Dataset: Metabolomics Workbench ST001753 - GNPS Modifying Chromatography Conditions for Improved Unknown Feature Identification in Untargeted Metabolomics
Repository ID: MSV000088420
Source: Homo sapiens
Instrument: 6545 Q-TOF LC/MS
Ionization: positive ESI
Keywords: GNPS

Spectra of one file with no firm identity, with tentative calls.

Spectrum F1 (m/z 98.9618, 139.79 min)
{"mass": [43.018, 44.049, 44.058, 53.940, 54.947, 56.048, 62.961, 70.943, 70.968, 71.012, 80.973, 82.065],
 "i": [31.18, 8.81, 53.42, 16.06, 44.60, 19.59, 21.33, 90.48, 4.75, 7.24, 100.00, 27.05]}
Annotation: Likely inorganic or metal-containing ion. Confidence 0.80.

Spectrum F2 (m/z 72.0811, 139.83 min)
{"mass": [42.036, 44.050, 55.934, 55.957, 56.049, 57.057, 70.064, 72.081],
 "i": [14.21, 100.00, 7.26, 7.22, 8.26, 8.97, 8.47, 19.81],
 "ann": ["", "C2H6N+", "", "", "C3H6N+", "", "", "C4H10N+ precursor"]}
Annotation: Ion formula probably C4H10N+. Confidence 0.64.

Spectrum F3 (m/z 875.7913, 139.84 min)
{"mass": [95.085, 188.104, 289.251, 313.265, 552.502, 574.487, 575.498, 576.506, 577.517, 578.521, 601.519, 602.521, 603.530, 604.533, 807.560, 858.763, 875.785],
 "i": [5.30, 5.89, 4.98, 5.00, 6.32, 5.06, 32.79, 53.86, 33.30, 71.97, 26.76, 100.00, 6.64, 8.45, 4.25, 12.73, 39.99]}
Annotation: Precursor loses NH3 to 858.763. Small ions: 95.085 C7H11+.

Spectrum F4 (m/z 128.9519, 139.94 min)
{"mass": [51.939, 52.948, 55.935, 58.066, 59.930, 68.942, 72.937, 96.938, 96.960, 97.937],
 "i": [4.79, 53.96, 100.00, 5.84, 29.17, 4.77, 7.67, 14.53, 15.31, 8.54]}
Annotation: Likely inorganic or metal-containing ion. Confidence 0.80.

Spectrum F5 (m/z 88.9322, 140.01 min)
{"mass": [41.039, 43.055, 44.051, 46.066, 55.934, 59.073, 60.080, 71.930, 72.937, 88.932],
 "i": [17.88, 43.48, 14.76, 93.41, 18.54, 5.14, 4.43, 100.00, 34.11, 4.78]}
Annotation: Reads as iron adduct ion (FeHO2+). Confidence 0.97.

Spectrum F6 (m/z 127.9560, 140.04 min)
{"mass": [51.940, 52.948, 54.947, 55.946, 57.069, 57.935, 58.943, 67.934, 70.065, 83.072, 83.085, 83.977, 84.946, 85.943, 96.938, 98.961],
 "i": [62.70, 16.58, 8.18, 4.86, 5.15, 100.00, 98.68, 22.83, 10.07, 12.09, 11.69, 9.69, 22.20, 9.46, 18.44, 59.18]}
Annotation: Likely inorganic or metal-containing ion. Confidence 0.80.

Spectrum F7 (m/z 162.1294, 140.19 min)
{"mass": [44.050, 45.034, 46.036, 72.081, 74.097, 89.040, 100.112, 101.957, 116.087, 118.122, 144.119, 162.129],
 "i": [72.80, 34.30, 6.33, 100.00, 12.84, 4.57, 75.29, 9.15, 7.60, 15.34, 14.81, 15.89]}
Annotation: Precursor loses H2O to 144.119. Small ions: 100.112 C6H14N+, 44.050 C2H6N+.

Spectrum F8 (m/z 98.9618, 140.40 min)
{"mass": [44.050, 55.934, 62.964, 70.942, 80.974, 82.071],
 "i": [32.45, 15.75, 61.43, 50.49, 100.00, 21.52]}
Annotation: Likely inorganic or metal-containing ion. Confidence 0.80.

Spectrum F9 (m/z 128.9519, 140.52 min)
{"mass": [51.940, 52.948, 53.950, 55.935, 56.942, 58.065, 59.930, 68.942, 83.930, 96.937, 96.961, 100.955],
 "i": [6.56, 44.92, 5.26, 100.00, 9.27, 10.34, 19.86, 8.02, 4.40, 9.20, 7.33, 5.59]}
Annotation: Likely inorganic or metal-containing ion. Confidence 0.80.

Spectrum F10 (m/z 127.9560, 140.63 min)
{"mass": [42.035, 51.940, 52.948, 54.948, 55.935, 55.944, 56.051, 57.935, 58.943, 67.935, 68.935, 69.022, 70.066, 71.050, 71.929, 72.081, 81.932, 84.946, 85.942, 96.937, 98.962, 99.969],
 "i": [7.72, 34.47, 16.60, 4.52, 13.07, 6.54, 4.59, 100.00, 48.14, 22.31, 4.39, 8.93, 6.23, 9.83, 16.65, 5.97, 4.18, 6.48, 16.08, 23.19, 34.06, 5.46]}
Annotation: Likely inorganic or metal-containing ion. Confidence 0.80.

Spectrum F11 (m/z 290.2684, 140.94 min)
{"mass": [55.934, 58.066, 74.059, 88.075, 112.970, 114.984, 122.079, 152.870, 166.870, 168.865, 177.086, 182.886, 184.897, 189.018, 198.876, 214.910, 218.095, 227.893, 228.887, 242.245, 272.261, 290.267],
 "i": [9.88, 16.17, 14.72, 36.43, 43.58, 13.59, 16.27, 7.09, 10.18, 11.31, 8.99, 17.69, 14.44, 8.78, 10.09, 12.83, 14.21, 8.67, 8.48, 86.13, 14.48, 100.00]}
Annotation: The ion is C16H36NO3+. Some main peaks are unassigned, so the spectrum may be mixed.

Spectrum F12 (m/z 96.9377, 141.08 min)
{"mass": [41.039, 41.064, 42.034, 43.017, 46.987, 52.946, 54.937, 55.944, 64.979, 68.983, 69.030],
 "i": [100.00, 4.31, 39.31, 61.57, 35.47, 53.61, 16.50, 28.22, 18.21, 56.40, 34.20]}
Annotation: Likely inorganic or metal-containing ion. This scan alone may not settle the call. Confidence 0.63.

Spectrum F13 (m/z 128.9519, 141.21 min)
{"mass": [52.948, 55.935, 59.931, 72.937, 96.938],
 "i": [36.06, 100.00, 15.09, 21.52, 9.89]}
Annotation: Likely inorganic or metal-containing ion. Confidence 0.80.

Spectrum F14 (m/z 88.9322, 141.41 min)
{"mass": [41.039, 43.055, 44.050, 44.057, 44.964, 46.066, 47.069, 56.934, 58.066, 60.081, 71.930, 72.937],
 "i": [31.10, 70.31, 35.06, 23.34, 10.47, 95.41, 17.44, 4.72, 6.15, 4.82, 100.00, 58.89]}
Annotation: Reads as iron adduct ion (FeHO2+). Confidence 0.97.

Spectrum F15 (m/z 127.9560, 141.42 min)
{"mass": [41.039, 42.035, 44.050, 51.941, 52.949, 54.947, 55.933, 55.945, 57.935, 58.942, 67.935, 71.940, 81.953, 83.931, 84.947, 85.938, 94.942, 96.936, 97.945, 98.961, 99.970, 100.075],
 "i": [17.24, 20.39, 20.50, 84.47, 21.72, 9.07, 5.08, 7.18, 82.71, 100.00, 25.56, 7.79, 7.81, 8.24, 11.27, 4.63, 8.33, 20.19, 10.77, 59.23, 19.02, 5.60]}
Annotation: Likely inorganic or metal-containing ion. Confidence 0.80.

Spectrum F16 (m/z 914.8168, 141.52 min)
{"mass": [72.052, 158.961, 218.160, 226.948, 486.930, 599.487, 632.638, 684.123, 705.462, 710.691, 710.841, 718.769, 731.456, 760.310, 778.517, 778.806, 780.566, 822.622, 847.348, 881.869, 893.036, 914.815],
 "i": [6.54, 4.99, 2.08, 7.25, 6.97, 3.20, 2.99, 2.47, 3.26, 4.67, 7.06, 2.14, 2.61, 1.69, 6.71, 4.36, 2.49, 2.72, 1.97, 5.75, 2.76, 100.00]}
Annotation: Ion formula probably C58H108NO6+.

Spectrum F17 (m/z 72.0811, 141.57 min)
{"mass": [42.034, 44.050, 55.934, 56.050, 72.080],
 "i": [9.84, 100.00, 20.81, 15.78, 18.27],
 "ann": ["C2H4N+", "C2H6N+", "", "C3H6N+", "C4H10N+ precursor"]}
Annotation: Ion formula probably C4H10N+. Confidence 0.59.

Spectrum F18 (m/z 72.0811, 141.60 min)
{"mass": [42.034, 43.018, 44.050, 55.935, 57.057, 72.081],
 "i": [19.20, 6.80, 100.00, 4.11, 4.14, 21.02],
 "ann": ["C2H4N+", "", "C2H6N+", "", "", "C4H10N+ precursor"]}
Annotation: Ion formula probably C4H10N+. Confidence 0.59.

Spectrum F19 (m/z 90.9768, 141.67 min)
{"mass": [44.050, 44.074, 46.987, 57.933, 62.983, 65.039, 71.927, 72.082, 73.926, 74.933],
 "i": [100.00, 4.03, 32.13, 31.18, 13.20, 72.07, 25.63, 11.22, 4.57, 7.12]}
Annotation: Precursor loses CO to 62.983, CO2 to 46.987.

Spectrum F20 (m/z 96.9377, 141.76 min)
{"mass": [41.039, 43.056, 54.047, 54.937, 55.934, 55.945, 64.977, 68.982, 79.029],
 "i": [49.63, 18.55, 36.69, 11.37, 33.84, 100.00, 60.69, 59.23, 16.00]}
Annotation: No confident match or formula.

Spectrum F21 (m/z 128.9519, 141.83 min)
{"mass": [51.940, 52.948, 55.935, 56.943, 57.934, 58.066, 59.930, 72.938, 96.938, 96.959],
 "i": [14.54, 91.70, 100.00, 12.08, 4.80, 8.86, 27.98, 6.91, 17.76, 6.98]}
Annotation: Likely inorganic or metal-containing ion. Confidence 0.80.

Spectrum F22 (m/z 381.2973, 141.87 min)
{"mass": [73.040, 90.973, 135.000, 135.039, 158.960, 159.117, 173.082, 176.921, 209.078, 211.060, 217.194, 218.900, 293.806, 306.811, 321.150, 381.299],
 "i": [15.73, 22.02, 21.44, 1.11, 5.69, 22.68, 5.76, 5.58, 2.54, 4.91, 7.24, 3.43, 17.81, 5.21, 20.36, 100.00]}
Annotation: Small ions: 159.117 C12H15+, 73.040 C2H5N2O+.
